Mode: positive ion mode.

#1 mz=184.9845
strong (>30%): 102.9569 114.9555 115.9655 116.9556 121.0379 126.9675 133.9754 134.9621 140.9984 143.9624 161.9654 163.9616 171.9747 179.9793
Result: Likely inorganic or metal-containing ion. A better scan would help confirm this. Confidence 0.72. It comes off at 9.9 min.

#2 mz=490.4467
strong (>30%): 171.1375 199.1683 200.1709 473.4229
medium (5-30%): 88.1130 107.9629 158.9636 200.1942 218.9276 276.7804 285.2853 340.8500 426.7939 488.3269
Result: Small ions: 88.1130 C5H14N+. Formula candidates: C28H60NO5+, score 0.19. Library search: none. It comes off at 9.8 min.

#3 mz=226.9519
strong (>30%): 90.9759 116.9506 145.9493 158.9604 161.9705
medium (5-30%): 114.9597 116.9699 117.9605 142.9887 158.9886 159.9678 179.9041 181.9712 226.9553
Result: Likely inorganic or metal-containing ion. A better scan would help confirm this. Confidence 0.78. It comes off at 9.8 min.

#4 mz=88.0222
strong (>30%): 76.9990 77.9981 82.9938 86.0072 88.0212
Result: Ion formula C3H6NS+; adduct and structure open. A better scan would help confirm this. It comes off at 10.0 min.

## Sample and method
Organism listed for the study: Homo sapiens
MS platform: maXis
Preparation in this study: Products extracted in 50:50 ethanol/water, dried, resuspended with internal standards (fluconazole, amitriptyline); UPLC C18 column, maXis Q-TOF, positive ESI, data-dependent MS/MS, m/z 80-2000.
Method: UPLC-Q-TOF maXis positive mode
Material: personal beauty product
Data set: Personal Beauty products used during T0 and T7-T9
Accession: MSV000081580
